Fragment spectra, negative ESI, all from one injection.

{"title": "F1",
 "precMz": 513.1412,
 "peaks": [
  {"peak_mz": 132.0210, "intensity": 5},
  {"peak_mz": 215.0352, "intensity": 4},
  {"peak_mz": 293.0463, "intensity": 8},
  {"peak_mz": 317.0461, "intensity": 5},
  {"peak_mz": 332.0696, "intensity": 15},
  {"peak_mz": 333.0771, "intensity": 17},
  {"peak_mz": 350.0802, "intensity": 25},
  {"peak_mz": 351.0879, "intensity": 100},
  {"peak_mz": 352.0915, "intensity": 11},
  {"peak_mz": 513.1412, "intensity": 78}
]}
Losses from the precursor: C6H10O5 to 351.0879, C6H12O6 to 333.0771. C26H25O11-; most likely C26H26O11 as [M-H]-. No structure assigned. Estimated probability 0.70. CE 27.5.

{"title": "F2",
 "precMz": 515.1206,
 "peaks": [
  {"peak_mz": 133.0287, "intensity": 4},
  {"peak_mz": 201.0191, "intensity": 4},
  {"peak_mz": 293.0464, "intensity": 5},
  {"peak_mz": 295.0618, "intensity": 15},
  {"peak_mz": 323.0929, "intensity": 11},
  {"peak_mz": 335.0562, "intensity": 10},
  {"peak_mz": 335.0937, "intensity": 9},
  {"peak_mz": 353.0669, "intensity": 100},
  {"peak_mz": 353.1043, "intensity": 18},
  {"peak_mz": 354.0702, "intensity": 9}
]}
No formula scored well. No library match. CE 27.5.

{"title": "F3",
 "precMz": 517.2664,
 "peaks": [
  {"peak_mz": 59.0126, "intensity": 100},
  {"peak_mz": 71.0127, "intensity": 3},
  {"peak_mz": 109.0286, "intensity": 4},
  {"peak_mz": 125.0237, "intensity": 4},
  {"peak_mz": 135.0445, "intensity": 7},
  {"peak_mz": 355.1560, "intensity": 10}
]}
Candidate ion formulas, none certain: C26H37N4O7- (94% of fragment height). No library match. CE 27.5.

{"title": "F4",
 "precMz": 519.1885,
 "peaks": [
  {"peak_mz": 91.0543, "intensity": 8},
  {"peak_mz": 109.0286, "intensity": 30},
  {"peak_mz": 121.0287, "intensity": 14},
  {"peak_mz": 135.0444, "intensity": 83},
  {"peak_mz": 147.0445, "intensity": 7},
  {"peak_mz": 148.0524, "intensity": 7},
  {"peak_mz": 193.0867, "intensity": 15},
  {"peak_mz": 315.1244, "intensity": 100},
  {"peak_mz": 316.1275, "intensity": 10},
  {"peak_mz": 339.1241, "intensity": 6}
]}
Candidate ion formulas, none certain: C27H27N4O7- (86% of fragment height). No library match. CE 27.5.

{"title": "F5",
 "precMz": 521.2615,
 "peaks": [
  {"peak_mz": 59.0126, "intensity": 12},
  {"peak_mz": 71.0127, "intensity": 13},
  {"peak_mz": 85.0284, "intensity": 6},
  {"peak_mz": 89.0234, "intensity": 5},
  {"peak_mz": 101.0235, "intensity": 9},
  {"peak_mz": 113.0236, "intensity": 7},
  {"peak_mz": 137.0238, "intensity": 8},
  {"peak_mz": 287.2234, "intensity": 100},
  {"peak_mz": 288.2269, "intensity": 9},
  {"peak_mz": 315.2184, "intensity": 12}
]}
Best ion formula, uncertain: C24H41O12-. The call may need more than this one scan. Estimated probability 0.63. CE 27.5.

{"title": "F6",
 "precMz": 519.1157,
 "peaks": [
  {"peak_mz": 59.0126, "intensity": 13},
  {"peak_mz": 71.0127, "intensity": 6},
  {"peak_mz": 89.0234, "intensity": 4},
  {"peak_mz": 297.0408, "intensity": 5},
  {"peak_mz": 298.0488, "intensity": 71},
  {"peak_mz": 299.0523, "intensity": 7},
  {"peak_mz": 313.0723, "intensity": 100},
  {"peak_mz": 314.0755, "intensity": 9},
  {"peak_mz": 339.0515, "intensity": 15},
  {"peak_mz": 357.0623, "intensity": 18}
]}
Losses from the precursor: C6H10O5 to 357.0623, C6H12O6 to 339.0515. C24H23O13-; most likely C24H24O13 as [M-H]-. No structure assigned. Estimated probability 0.88. CE 27.5.

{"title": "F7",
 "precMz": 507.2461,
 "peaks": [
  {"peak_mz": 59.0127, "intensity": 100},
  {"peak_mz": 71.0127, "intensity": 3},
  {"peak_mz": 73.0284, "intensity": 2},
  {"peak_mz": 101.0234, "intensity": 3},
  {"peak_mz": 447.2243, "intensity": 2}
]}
Candidate ion formulas, none certain: C24H35N4O8- (90% of fragment height). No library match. CE 27.5.

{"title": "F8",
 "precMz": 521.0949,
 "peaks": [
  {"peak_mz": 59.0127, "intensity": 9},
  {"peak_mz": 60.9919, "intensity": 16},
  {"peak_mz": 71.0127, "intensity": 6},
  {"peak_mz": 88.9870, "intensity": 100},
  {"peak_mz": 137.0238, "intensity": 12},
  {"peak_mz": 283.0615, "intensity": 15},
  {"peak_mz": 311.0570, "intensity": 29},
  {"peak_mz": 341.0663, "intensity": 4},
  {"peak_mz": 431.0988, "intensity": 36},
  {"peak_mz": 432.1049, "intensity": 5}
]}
Fragment formulas: 431.0988 C21H19O10-, 311.0570 C17H11O6-, 283.0615 C16H11O5-, 137.0238 C7H5O3-. Best ion formula, uncertain: C23H21O14-. CE 27.5.

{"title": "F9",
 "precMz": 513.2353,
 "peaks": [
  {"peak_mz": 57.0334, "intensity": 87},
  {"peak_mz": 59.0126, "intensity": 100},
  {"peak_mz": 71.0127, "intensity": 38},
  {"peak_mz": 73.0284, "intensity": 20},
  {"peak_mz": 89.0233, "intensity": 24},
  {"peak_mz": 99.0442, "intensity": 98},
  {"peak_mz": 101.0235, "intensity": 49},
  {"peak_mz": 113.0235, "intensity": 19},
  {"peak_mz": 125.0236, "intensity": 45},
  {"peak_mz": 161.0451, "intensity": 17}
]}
Candidate ion formulas, none certain: C26H33N4O7- (100% of fragment height). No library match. CE 27.5.

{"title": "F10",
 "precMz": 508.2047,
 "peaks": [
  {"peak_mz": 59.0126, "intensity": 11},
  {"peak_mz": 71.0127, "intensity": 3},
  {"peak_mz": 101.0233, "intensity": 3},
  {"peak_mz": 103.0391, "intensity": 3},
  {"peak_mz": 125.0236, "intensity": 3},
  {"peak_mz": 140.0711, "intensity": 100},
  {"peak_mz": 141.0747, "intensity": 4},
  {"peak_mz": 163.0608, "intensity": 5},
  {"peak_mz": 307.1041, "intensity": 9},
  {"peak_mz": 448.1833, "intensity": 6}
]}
Fragments: 448.1833 C19H30NO11-, 307.1041 C12H19O9-, 140.0711 C7H10NO2-. C21H34NO13-; most likely C19H31NO11 as [M+CH3COO]-. No structure assigned. Estimated probability 0.87. CE 27.5.

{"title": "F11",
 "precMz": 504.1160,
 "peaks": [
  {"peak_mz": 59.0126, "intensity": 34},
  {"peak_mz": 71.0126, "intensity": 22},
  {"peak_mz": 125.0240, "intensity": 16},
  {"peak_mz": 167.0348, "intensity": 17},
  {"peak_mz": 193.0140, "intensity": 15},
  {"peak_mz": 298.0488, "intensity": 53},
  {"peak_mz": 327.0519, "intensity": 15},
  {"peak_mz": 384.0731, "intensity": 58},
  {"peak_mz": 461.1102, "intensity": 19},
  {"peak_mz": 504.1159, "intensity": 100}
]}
Losses from the precursor: HNCO to 461.1102. Candidate ion formulas, none certain: C15H28N3O12P2- (96% of fragment height). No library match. CE 27.5.

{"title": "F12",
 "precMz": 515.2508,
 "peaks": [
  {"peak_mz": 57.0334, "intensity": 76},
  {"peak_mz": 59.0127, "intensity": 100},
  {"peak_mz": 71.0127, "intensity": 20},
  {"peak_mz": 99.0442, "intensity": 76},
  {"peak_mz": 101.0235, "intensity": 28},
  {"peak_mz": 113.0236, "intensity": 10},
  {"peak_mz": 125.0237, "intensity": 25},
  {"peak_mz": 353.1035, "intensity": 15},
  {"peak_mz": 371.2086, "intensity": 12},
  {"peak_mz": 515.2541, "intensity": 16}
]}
Candidate ion formulas, none certain: C26H35N4O7- (91% of fragment height). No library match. CE 27.5.

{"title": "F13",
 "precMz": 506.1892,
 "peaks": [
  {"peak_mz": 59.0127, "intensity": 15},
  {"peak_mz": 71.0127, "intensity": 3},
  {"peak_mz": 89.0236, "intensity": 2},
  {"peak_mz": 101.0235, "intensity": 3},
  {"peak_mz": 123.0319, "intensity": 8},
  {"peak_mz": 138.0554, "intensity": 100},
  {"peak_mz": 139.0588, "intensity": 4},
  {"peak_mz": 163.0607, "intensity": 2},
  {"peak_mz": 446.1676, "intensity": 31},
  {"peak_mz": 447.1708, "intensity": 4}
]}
Losses from the precursor: C2H4O2 to 446.1676. No formula scored well. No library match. CE 27.5.

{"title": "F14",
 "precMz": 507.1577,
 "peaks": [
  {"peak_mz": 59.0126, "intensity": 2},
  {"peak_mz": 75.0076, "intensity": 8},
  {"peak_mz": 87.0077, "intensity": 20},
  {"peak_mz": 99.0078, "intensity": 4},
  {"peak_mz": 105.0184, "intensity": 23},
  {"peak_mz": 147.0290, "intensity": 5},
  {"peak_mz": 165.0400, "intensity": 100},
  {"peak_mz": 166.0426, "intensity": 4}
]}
Candidate ion formulas, none certain: C18H27N4O13- (100% of fragment height). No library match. CE 27.5.

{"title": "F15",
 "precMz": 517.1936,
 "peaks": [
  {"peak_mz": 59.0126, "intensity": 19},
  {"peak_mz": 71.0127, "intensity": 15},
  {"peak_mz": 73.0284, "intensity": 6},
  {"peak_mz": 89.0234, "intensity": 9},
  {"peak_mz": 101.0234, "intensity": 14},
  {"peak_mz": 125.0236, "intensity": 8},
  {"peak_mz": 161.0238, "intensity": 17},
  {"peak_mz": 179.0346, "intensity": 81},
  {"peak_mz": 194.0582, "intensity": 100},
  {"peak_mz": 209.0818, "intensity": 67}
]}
C23H33O13-; most likely C23H34O13 as [M-H]-. No structure assigned. Class: Organooxygen compounds. Estimated probability 0.71. CE 27.5.

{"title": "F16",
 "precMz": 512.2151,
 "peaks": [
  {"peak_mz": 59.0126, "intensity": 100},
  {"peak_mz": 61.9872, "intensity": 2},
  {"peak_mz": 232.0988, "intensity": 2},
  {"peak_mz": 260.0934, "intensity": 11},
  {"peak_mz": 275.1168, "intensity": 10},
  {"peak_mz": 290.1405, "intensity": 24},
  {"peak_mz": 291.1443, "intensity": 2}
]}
No formula scored well. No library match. CE 27.5.

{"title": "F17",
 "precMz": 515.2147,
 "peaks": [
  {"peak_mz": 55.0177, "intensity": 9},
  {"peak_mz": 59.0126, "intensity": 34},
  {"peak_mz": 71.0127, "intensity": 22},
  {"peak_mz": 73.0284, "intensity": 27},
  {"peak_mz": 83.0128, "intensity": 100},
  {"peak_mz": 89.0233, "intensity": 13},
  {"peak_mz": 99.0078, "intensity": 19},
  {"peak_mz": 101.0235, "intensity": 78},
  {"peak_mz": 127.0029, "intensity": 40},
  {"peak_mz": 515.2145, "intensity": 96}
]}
Candidate ion formulas, none certain: C25H31N4O8- (96% of fragment height). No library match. CE 27.5.

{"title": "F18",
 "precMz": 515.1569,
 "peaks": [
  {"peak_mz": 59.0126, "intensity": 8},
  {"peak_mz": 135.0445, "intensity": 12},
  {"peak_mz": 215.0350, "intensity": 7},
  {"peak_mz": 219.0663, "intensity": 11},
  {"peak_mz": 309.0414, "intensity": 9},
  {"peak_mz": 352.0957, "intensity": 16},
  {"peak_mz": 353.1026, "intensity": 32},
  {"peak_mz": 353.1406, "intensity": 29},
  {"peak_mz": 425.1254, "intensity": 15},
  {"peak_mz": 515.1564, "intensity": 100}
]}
Best ion formula, uncertain: C26H27O11-. Estimated probability 0.68. CE 27.5.

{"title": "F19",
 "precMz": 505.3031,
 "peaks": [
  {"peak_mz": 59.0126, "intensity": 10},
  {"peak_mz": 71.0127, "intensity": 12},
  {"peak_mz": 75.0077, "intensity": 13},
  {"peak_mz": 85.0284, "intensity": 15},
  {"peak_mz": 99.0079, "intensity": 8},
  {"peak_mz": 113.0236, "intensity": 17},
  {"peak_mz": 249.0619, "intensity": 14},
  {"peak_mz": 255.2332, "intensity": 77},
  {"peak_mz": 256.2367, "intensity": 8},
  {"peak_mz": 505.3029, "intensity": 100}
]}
Candidate ion formulas, none certain: C26H41N4O6- (79% of fragment height). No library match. CE 27.5.

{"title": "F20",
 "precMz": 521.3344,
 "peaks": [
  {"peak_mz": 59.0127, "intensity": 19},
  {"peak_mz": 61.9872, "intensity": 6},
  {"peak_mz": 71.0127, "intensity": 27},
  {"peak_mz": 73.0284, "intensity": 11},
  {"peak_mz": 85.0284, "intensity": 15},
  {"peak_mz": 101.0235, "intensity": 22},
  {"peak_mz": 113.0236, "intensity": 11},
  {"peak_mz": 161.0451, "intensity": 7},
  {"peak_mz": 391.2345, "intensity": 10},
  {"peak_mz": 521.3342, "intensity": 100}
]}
Candidate ion formulas, none certain: C27H45N4O6- (92% of fragment height). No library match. CE 27.5.

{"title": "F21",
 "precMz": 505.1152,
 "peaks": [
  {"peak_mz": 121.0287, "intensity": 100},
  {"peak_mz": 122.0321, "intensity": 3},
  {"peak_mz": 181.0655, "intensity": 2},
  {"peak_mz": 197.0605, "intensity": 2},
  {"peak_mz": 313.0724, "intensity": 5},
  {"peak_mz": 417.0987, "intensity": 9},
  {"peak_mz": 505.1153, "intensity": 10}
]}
Candidate ion formulas, none certain: C28H17N4O6- (86% of fragment height). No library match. CE 27.5.

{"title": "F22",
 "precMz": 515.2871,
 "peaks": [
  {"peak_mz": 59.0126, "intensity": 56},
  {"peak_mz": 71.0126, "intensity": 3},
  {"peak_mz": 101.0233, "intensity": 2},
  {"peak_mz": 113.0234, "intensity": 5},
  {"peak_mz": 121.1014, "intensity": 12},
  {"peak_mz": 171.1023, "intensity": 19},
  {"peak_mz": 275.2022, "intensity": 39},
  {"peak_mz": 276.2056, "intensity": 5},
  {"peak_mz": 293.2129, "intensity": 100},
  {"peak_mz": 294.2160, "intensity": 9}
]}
Candidate ion formulas, none certain: C27H39N4O6- (89% of fragment height). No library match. CE 27.5.

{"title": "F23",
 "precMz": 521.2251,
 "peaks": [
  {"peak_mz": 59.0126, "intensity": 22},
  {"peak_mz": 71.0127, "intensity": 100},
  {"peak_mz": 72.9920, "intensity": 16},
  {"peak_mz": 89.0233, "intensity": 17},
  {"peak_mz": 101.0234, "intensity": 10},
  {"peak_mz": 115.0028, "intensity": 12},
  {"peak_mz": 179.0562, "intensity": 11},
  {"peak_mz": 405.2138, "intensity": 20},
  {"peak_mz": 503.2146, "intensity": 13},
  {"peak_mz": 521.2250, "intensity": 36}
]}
Losses from the precursor: H2O to 503.2146. Candidate ion formulas, none certain: C24H33N4O9- (79% of fragment height). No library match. CE 27.5.

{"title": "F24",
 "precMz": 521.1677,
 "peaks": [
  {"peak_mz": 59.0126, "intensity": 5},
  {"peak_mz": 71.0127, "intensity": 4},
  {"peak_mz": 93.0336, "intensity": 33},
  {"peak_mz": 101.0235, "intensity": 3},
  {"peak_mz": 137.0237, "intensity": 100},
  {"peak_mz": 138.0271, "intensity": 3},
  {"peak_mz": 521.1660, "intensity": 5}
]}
Candidate ion formulas, none certain: C26H25N4O8- (94% of fragment height). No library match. CE 27.5.

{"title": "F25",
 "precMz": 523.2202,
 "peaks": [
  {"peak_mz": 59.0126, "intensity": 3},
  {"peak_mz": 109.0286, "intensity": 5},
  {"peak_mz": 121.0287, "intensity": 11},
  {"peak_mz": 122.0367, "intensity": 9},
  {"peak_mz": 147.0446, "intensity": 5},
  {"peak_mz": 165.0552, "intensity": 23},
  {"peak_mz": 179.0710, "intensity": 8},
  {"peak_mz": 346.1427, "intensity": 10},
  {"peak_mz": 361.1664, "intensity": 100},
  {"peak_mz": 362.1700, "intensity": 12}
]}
Tentatively Secoisolariciresinol monoglucoside, COc1cc(CC(CO)C(COC2OC(CO)C(O)C(O)C2O)Cc2ccc(O)c(OC)c2)ccc1O or a related isomer (C26H36O11, [M-H]-). Class: Lignan glycosides. Estimated probability 0.55. CE 27.5.
Ranked candidates for C26H36O11 [M-H]-: 0.55 Secoisolariciresinol monoglucoside, COc1cc(CC(CO)C(COC2OC(CO)C(O)C(O)C2O)Cc2ccc(O)c(OC)c2)ccc1O | 0.45 none of these

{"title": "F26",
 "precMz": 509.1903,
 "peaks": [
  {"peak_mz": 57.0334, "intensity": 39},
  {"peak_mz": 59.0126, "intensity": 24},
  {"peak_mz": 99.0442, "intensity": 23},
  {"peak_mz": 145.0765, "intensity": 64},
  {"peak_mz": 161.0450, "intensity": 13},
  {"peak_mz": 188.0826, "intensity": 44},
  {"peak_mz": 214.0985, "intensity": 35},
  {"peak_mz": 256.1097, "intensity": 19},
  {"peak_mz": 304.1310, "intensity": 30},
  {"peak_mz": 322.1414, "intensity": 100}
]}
C22H29N4O10-; most likely C22H30N4O10 as [M-H]-. No structure assigned. Estimated probability 0.78. CE 27.5.

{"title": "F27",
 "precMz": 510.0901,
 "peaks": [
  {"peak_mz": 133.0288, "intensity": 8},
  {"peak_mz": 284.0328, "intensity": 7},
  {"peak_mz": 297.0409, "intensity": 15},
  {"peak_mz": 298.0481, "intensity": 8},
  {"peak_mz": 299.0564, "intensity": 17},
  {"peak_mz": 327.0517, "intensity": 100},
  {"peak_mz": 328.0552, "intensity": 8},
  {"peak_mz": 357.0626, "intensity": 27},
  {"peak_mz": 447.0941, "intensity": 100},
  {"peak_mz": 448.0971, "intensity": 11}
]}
Peaks explained: 357.0626 C18H13O8-, 327.0517 C17H11O7-. Best ion formula, uncertain: C21H20NO14-. Estimated probability 0.68. CE 27.5.

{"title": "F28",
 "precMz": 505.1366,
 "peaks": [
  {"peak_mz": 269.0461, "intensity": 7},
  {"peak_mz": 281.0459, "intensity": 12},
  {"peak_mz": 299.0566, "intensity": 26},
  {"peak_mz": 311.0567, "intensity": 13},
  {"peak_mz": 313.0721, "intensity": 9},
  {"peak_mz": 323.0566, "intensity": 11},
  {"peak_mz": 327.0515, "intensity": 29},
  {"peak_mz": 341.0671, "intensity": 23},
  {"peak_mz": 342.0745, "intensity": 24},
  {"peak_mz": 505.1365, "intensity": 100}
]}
Best ion formula, uncertain: C24H25O12-. Estimated probability 0.59. CE 27.5.

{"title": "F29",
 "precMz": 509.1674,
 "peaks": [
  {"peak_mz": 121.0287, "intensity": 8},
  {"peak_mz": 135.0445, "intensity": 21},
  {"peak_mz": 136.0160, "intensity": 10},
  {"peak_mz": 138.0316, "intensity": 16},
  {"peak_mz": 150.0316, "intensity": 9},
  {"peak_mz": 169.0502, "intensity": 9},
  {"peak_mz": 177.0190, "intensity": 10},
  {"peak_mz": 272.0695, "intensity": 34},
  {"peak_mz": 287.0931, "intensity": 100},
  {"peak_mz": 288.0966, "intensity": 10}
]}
Fragments: 287.0931 C16H15O5-, 177.0190 C9H5O4-, 169.0502 C8H9O4-, 135.0445 C8H7O2-, 121.0287 C7H5O2-. Best ion formula, uncertain: C24H29O12-. Estimated probability 0.61. CE 27.5.

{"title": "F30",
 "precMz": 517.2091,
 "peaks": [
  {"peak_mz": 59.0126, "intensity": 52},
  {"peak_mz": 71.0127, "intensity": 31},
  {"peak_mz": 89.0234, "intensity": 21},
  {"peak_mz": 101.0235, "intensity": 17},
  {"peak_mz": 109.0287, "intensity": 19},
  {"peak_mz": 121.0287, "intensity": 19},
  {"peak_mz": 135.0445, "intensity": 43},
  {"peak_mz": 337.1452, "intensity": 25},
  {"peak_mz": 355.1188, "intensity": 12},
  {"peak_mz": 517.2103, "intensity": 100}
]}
Losses from the precursor: C6H12O6 to 337.1452. C27H33O10-; most likely C27H34O10 as [M-H]-. No structure assigned. Estimated probability 0.75. CE 27.5.

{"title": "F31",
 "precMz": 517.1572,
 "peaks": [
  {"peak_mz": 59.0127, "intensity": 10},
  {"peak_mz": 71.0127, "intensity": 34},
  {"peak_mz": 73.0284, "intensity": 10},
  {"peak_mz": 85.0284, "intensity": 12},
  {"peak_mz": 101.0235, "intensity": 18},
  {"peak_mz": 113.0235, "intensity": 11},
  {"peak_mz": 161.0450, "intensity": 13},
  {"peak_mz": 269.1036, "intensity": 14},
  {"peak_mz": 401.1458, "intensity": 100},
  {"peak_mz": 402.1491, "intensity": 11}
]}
Candidate ion formulas, none certain: C23H25N4O10- (86% of fragment height). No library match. CE 27.5.

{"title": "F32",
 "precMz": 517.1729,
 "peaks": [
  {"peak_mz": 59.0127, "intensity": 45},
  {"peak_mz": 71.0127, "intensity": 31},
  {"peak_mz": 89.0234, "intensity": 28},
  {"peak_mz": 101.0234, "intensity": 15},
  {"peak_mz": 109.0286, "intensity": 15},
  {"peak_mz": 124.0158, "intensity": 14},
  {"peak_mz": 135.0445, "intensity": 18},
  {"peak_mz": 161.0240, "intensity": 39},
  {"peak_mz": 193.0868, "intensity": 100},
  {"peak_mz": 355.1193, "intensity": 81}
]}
Losses from the precursor: C6H10O5 to 355.1193. Candidate ion formulas, none certain: C27H25N4O7- (96% of fragment height). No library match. CE 27.5.

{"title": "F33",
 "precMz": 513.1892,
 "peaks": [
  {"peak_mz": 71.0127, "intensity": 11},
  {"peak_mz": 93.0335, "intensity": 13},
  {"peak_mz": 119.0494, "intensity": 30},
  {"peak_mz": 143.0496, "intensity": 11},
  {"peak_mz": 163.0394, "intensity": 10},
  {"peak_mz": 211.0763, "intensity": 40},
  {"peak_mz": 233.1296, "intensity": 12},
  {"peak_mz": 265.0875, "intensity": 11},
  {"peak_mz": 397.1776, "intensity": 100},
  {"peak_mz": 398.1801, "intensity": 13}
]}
No formula scored well. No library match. CE 27.5.

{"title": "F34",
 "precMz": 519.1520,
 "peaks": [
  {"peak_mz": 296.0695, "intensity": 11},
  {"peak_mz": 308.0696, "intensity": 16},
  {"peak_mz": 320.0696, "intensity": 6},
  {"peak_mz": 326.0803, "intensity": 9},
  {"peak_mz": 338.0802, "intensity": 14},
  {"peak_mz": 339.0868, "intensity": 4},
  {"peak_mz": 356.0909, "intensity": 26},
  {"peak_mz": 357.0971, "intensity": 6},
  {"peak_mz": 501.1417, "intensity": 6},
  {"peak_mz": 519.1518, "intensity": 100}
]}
Losses from the precursor: H2O to 501.1417. Candidate ion formulas, none certain: C26H23N4O8- (100% of fragment height). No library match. CE 27.5.

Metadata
Source given for the study: Ormosia hosiei
MS platform: Q Exactive
Project: Reference metabolome of Ormosia hosiei, several tissues, redundant spectra removed
